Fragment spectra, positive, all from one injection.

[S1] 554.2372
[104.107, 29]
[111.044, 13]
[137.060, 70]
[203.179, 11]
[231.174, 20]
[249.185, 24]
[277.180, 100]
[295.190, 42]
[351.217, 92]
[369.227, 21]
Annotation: Small ions: 111.044 C6H7O2+, 104.107 C5H14NO+. Candidate ion formulas, none certain: C23H41NO12P+ 0.30; C30H36NO9+ 0.10. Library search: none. tR 6.3 min.

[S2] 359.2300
[84.081, 9] [C5H10N+]
[86.097, 80] [C5H12N+]
[120.081, 10] [C8H10N+]
[129.102, 11] [C6H13N2O+]
[132.102, 8] [C6H14NO2+]
[141.102, 9] [C7H13N2O+]
[155.118, 22] [C8H15N2O+]
[183.113, 25] [C9H15N2O2+]
[200.140, 100] [C9H18N3O2+]
[228.135, 22] [C10H18N3O3+]
Annotation: Tentatively Asn-Leu-Ile, CCC(C)C(NC(=O)C(CC(C)C)NC(=O)C(N)CC(N)=O)C(=O)O or a related isomer (C16H30N4O5, [M+H]+). tR 4.2 min.

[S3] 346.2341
[84.081, 8] [C5H10N+]
[86.097, 73] [C5H12N+]
[101.071, 9] [C4H9N2O+]
[120.081, 8] [C8H10N+]
[132.102, 8] [C6H14NO2+]
[142.123, 16] [C8H16NO+]
[187.144, 100] [C9H19N2O2+]
[215.139, 45] [C10H19N2O3+]
[233.150, 23] [C10H21N2O4+]
[346.238, 12] [precursor]
Annotation: Tentatively Thr-Leu-Ile, CCC(C)C(NC(=O)C(CC(C)C)NC(=O)C(N)C(C)O)C(=O)O or a related isomer (C16H31N3O5, [M+H]+). Likely class: Polypeptides. tR 4.2 min.
Chance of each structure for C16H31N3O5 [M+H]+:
Thr-Ile-Ile, CCC(C)C(NC(=O)C(NC(=O)C(N)C(C)O)C(C)CC)C(=O)O (13%)
Thr-Ile-Leu, CCC(C)C(NC(=O)C(N)C(C)O)C(=O)NC(CC(C)C)C(=O)O (7%)
Thr-Leu-Ile, CCC(C)C(NC(=O)C(CC(C)C)NC(=O)C(N)C(C)O)C(=O)O (5%)
other (75%)

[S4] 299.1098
[109.026, 1]
[127.037, 4] [C4H8NaO3+]
[144.081, 1]
[195.063, 23] [C8H12NaO4+]
[213.073, 37] [C8H14NaO5+]
[299.110, 100] [precursor]
Annotation: Likely 3R-[3R-(3R-Hydroxybutyryloxy)-butyryloxy)buteric acid, CC(O)CC(=O)OC(C)CC(=O)OC(C)CC(=O)O (C12H20O7, [M+Na]+). tR 5.0 min.
Chance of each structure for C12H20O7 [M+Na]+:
3R-[3R-(3R-Hydroxybutyryloxy)-butyryloxy)buteric acid, CC(O)CC(=O)OC(C)CC(=O)OC(C)CC(=O)O (71%)
other (29%)

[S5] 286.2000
[85.029, 100] [C4H5O2+]
[117.057, 13] [C8H7N+•]
[125.096, 21] [C8H13O+]
[143.107, 13] [C8H15O2+]
[144.081, 19] [C10H10N+]
[227.128, 37] [C12H19O4+]
[251.128, 9]
[268.054, 32]
[269.170, 9]
[286.204, 28] [precursor]
Annotation: Best ion formula, uncertain: C15H28NO4+. This scan alone may not settle the call. tR 5.9 min.

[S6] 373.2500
[84.045, 10] [C4H6NO+]
[86.097, 100] [C5H12N+]
[117.055, 13] [C5H9O3+]
[132.102, 28] [C6H14NO2+]
[196.145, 31]
[197.129, 25] [C10H17N2O2+]
[214.155, 11]
[224.140, 11] [C13H20O3+•]
[242.150, 22]
[355.235, 14]
Annotation: Best ion formula, uncertain: C22H33N2O3+. tR 4.1 min.

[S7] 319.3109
[84.081, 27] [C5H10N+]
[100.112, 100] [C6H14N+]
[119.086, 3]
[164.071, 5]
[274.253, 8] [C19H32N+]
[319.311, 37] [precursor]
Annotation: Likely formula C21H38N2 ([M+H]+, ion C21H39N2+). tR 5.9 min.

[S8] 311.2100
[93.070, 16] [C7H9+]
[130.065, 10] [C9H8N+]
[133.101, 13] [C10H13+]
[144.081, 37] [C10H10N+]
[151.112, 11] [C10H15O+]
[169.089, 10] [C12H11N+•]
[224.143, 9] [C16H18N+]
[282.185, 26] [C19H24NO+]
[294.185, 100] [C20H24NO+]
[311.212, 25] [precursor]
Annotation: Best ion formula, uncertain: C20H27N2O+. tR 6.4 min.

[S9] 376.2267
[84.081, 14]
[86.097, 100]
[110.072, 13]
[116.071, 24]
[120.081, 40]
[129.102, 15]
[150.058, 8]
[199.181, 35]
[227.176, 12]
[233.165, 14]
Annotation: Small ions: 129.102 C6H13N2O+, 120.081 C8H10N+, 116.071 C5H10NO2+, 86.097 C5H12N+, 84.081 C5H10N+. Candidate ion formulas, none certain: C17H34N3O4S+ 0.37. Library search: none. tR 4.5 min.

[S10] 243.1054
[91.054, 86] [C7H7+]
[105.070, 12] [C8H9+]
[117.070, 12] [C9H9+]
[119.086, 4] [C9H11+]
[128.062, 13] [C10H8+•]
[131.086, 4] [C10H11+]
[143.086, 100] [C11H11+]
[161.096, 84] [C11H13O+]
[225.095, 21] [C12H17O2S+]
[243.105, 15] [precursor]
Annotation: Likely formula C12H18O3S ([M+H]+, ion C12H19O3S+). Likely class: Benzene and substituted derivatives. tR 3.9 min.

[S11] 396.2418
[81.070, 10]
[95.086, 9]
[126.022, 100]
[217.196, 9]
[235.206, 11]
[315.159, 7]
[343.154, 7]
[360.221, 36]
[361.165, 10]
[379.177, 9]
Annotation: Losses from the precursor: 2 H2O to 360.221. Small ions: 95.086 C7H11+, 81.070 C6H9+. Candidate ion formulas, none certain: C18H38NO6S+ 0.18. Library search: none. tR 6.5 min.

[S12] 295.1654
[84.081, 12] [C5H10N+]
[86.097, 85] [C5H12N+]
[119.049, 6] [C8H7O+]
[120.045, 35] [C7H6NO+]
[120.081, 6] [C8H10N+]
[129.102, 10] [C6H13N2O+]
[136.076, 91] [C8H10NO+]
[182.082, 10] [C9H12NO3+]
[277.154, 22] [C15H21N2O3+]
[295.165, 100] [precursor]
Annotation: [M+H]+ of C15H22N2O4; probably Ile-Tyr, CCC(C)C(N)C(=O)NC(Cc1ccc(O)cc1)C(=O)O or a near isomer. Likely class: Carboxylic acids and derivatives. tR 3.3 min.
Chance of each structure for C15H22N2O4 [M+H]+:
H-Leu-Tyr-OH, CC(C)CC(N)C(=O)NC(Cc1ccc(O)cc1)C(=O)O (30%)
Ile-Tyr, CCC(C)C(N)C(=O)NC(Cc1ccc(O)cc1)C(=O)O (6%)
H-Tyr-Leu-OH, CC(C)CC(NC(=O)C(N)Cc1ccc(O)cc1)C(=O)O (6%)
other (58%)

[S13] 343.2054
[88.022, 10] [C3H6NS+]
[97.065, 13] [C6H9O+]
[105.048, 25] [C3H9N2S+]
[125.060, 14] [C7H9O2+]
[130.032, 6] [C5H8NOS+]
[142.032, 9] [C6H8NOS+]
[184.043, 7] [C8H10NO2S+]
[202.053, 10] [C8H12NO3S+]
[261.126, 6] [C11H21N2O3S+]
[343.205, 100] [precursor]
Annotation: Best ion formula, uncertain: C17H31N2O3S+. tR 6.2 min.

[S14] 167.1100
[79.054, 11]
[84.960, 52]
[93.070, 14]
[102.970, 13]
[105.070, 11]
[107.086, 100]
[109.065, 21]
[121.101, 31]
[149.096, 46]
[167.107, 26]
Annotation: No confident formula. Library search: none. tR 5.6 min.

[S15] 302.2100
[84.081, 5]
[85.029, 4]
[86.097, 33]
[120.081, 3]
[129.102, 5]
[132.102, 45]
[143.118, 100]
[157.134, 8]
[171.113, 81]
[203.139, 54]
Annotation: Small ions: 132.102 C6H14NO2+, 86.097 C5H12N+, 84.081 C5H10N+. No confident formula. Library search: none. tR 3.5 min.

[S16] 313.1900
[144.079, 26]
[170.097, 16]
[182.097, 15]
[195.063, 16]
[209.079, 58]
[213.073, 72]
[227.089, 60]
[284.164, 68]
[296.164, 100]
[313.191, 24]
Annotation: Best ion formula, uncertain: C19H25N2O2+. This scan alone may not settle the call. tR 5.8 min.

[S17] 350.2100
[86.097, 92] [C5H12N+]
[120.081, 93] [C8H10N+]
[132.102, 8] [C6H14NO2+]
[157.134, 100] [C8H17N2O+]
[166.086, 20] [C9H12NO2+]
[185.129, 30] [C9H17N2O2+]
[191.118, 30] [C11H15N2O+]
[203.139, 8] [C9H19N2O3+]
[219.113, 15] [C12H15N2O2+]
[279.170, 4]
Annotation: Tentatively Ala-Leu-Phe, CC(C)CC(NC(=O)C(C)N)C(=O)NC(Cc1ccccc1)C(=O)O or a related isomer (C18H27N3O4, [M+H]+). tR 4.8 min.
Chance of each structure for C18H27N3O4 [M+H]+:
Ala-Leu-Phe, CC(C)CC(NC(=O)C(C)N)C(=O)NC(Cc1ccccc1)C(=O)O (40%)
Ala-Ile-Phe, CCC(C)C(NC(=O)C(C)N)C(=O)NC(Cc1ccccc1)C(=O)O (4%)
Ala-Phe-Leu, CC(C)CC(NC(=O)C(Cc1ccccc1)NC(=O)C(C)N)C(=O)O (3%)
other (53%)

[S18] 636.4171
[84.045, 16]
[84.081, 28]
[86.097, 100]
[89.060, 60] [C4H9O2+]
[102.055, 14]
[120.081, 39]
[129.102, 27]
[133.086, 63] [C6H13O3+]
[136.076, 23]
[177.112, 15] [C8H17O4+]
Annotation: Best ion formula, uncertain: C28H62NO14+. tR 5.6 min.

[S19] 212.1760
[152.144, 36] [C10H18N+]
[170.154, 100] [C10H20NO+]
[212.176, 83] [precursor]
Annotation: Likely formula C11H21N3O ([M+H]+, ion C11H22N3O+). tR 5.2 min.

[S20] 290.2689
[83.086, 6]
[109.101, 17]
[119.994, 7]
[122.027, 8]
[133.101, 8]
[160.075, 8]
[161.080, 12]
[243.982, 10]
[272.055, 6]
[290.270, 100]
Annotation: Best ion formula, uncertain: C16H36NO3+. This scan alone may not settle the call. tR 5.7 min.

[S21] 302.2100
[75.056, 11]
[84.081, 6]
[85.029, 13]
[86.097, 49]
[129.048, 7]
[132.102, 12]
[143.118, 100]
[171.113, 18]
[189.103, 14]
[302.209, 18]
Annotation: Small ions: 132.102 C6H14NO2+, 86.097 C5H12N+, 85.029 C4H5O2+, 84.081 C5H10N+, 75.056 C2H7N2O+. No confident formula. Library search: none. tR 4.1 min.

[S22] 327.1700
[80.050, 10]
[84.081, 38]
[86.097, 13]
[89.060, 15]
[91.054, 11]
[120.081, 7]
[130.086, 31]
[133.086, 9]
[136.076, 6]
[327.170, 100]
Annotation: Small ions: 136.076 C8H10NO+, 133.086 C6H13O3+, 130.086 C6H12NO2+, 120.081 C8H10N+, 91.054 C7H7+, 89.060 C4H9O2+, 86.097 C5H12N+, 84.081 C5H10N+, 80.050 C5H6N+. No confident formula. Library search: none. tR 3.3 min.

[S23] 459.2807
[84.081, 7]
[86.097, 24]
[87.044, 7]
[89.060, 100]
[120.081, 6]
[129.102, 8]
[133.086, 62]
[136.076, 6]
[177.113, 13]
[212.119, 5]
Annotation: Small ions: 136.076 C8H10NO+, 133.086 C6H13O3+, 129.102 C6H13N2O+, 120.081 C8H10N+, 89.060 C4H9O2+, 87.044 C4H7O2+, 86.097 C5H12N+, 84.081 C5H10N+. No confident formula. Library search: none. tR 4.1 min.

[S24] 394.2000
[84.045, 24] [C4H6NO+]
[84.081, 40] [C5H10N+]
[86.097, 100] [C5H12N+]
[102.055, 16] [C4H8NO2+]
[110.071, 16] [C5H8N3+]
[120.081, 74] [C8H10N+]
[129.102, 50] [C6H13N2O+]
[166.086, 56] [C9H12NO2+]
[183.113, 40] [C9H15N2O2+]
[201.124, 44] [C9H17N2O3+]
Annotation: Tentatively Glu-Val-Phe, CC(C)C(NC(=O)C(N)CCC(=O)O)C(=O)NC(Cc1ccccc1)C(=O)O or a related isomer (C19H27N3O6, [M+H]+). tR 3.8 min.
Chance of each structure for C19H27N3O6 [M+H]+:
Glu-Val-Phe, CC(C)C(NC(=O)C(N)CCC(=O)O)C(=O)NC(Cc1ccccc1)C(=O)O (56%)
other (44%)

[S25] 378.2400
[86.097, 12] [C5H12N+]
[120.081, 100] [C8H10N+]
[219.149, 75] [C13H19N2O+]
[231.171, 4] [C11H23N2O3+]
[247.144, 21] [C14H19N2O2+]
[360.254, 7]
Annotation: Tentatively Phe-Leu-Val, CC(C)CC(NC(=O)C(N)Cc1ccccc1)C(=O)NC(C(=O)O)C(C)C or a related isomer (C20H31N3O4, [M+H]+). tR 5.1 min.

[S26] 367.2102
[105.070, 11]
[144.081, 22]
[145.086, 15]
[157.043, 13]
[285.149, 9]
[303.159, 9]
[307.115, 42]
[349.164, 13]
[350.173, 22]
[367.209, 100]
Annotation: Ion formula C18H32NaO6+; adduct and structure open. Another ion of the same compound would help confirm this. tR 6.1 min.

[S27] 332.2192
[86.097, 30] [C5H12N+]
[87.055, 6] [C3H7N2O+]
[120.081, 6] [C8H10N+]
[128.107, 7] [C7H14NO+]
[132.102, 3]
[173.129, 100] [C8H17N2O2+]
[201.124, 18] [C9H17N2O3+]
[332.222, 28] [precursor]
Annotation: Tentatively Ser-Ile-Leu, CCC(C)C(NC(=O)C(N)CO)C(=O)NC(CC(C)C)C(=O)O or a related isomer (C15H29N3O5, [M+H]+). Likely class: Carboxylic acids and derivatives. tR 4.0 min.
Chance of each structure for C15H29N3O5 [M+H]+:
Ser-Ile-Ile, CCC(C)C(NC(=O)C(NC(=O)C(N)CO)C(C)CC)C(=O)O (16%)
Ser-Ile-Leu, CCC(C)C(NC(=O)C(N)CO)C(=O)NC(CC(C)C)C(=O)O (10%)
Ser-Leu-Leu, CC(C)CC(NC(=O)C(CC(C)C)NC(=O)C(N)CO)C(=O)O (4%)
Ser-Leu-Ile, CCC(C)C(NC(=O)C(CC(C)C)NC(=O)C(N)CO)C(=O)O (4%)
other (66%)

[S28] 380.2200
[84.081, 7] [C5H10N+]
[86.097, 100] [C5H12N+]
[120.081, 19] [C8H10N+]
[129.102, 8] [C6H13N2O+]
[142.123, 23] [C8H16NO+]
[152.107, 6] [C9H14NO+]
[166.086, 24] [C9H12NO2+]
[187.144, 68] [C9H19N2O2+]
[215.139, 35] [C10H19N2O3+]
[267.134, 26] [C13H19N2O4+]
Annotation: Tentatively Ile-Thr-Phe, CCC(C)C(N)C(=O)NC(C(=O)NC(Cc1ccccc1)C(=O)O)C(C)O or a related isomer (C19H29N3O5, [M+H]+). tR 4.4 min.
Chance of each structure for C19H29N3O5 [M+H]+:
Ile-Thr-Phe, CCC(C)C(N)C(=O)NC(C(=O)NC(Cc1ccccc1)C(=O)O)C(C)O (56%)
Leu-Thr-Phe, CC(C)CC(N)C(=O)NC(C(=O)NC(Cc1ccccc1)C(=O)O)C(C)O (8%)
other (36%)

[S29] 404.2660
[85.029, 20] [C4H5O2+]
[86.097, 32] [C5H12N+]
[99.092, 85] [C5H11N2+]
[141.114, 15] [C6H13N4+]
[144.081, 31] [C10H10N+]
[187.097, 12]
[204.139, 23] [C13H18NO+]
[298.179, 26] [C19H24NO2+]
[330.218, 21] [C19H28N3O2+]
[372.240, 100] [C20H30N5O2+]
Annotation: Likely formula C21H33N5O3 ([M+H]+, ion C21H34N5O3+). Likely class: Carboxylic acids and derivatives. tR 6.1 min.

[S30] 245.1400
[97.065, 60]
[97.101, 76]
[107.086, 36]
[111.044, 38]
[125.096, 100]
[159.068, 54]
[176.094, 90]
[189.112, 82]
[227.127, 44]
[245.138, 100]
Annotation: Small ions: 125.096 C8H13O+, 111.044 C6H7O2+, 107.086 C8H11+, 97.101 C7H13+, 97.065 C6H9O+. No confident formula. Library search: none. tR 5.0 min.

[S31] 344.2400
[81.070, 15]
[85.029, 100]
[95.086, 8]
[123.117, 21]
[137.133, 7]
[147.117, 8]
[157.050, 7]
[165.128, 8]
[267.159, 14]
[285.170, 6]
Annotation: Small ions: 147.117 C11H15+, 137.133 C10H17+, 123.117 C9H15+, 95.086 C7H11+, 85.029 C4H5O2+, 81.070 C6H9+. No confident formula. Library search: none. tR 5.6 min.

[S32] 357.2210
[97.065, 8] [C6H9O+]
[99.092, 19] [C5H11N2+]
[105.048, 7] [C3H9N2S+]
[130.032, 14] [C5H8NOS+]
[133.079, 12] [C5H13N2S+]
[142.032, 20] [C6H8NOS+]
[159.047, 7] [C7H11O2S+]
[184.043, 15] [C8H10NO2S+]
[202.053, 23] [C8H12NO3S+]
[357.221, 100] [precursor]
Annotation: Best ion formula, uncertain: C18H33N2O3S+. tR 6.0 min.

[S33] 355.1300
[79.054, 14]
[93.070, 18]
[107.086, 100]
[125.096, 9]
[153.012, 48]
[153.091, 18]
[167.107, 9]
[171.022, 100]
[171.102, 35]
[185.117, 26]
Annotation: Small ions: 171.102 C9H15O3+, 125.096 C8H13O+, 107.086 C8H11+, 93.070 C7H9+, 79.054 C6H7+. No confident formula. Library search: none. tR 6.0 min.

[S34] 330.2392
[84.081, 4] [C5H10N+]
[86.097, 100] [C5H12N+]
[129.102, 5] [C6H13N2O+]
[185.165, 79] [C10H21N2O+]
[213.160, 34] [C11H21N2O2+]
[217.155, 11] [C10H21N2O3+]
Annotation: Tentatively Ile-Val-Val, CCC(C)C(N)C(=O)NC(C(=O)NC(C(=O)O)C(C)C)C(C)C or a related isomer (C16H31N3O4, [M+H]+). tR 3.7 min.
Chance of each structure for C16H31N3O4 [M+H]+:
Ile-Val-Val, CCC(C)C(N)C(=O)NC(C(=O)NC(C(=O)O)C(C)C)C(C)C (22%)
Leu-Val-Val, CC(C)CC(N)C(=O)NC(C(=O)NC(C(=O)O)C(C)C)C(C)C (19%)
Val-Leu-Val, CC(C)CC(NC(=O)C(N)C(C)C)C(=O)NC(C(=O)O)C(C)C (3%)
other (56%)

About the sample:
Source given for the study: environmental samples
MS platform: Q Exactive
Study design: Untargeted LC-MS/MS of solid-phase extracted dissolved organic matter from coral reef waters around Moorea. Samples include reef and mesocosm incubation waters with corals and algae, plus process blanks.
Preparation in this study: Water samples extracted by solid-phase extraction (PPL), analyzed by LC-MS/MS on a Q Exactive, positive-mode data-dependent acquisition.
Extract: solid-phase extraction (PPL)
Material: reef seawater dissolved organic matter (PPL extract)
Setting: coral reef, Moorea
Study: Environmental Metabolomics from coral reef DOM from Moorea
